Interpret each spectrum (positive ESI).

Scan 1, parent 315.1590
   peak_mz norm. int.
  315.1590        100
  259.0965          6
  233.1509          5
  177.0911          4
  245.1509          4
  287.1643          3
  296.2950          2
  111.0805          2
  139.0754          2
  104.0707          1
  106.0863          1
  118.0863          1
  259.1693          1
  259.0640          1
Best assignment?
Ion formula probably C19H23O4+. This scan alone may not settle the call. RT = 17.5 min

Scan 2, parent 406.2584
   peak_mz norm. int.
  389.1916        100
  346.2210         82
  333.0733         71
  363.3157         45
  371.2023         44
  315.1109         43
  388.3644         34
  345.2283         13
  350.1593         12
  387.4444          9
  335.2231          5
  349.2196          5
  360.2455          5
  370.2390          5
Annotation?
Ion formula probably C23H36NO5+. This scan alone may not settle the call. Some main peaks are unassigned, so the spectrum may be mixed. RT = 17.6 min

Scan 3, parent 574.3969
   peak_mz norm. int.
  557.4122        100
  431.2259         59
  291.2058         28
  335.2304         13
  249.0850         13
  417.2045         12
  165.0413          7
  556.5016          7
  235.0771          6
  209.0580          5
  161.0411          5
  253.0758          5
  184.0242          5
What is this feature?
Composition C30H56NO9+; not identified further. This scan alone may not settle the call. RT = 17.6 min

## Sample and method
Organism: Homo sapiens
Mass spectrometer: LTQ Orbitrap Velos
Preparation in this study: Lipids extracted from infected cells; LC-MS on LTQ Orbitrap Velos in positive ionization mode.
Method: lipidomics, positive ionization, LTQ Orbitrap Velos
Dose: MOI 5
Treatment: icSARS-CoV delta ORF6 mutant infection
Material: cells
Time: 12 h post-infection
Strain: 2B4
Dataset: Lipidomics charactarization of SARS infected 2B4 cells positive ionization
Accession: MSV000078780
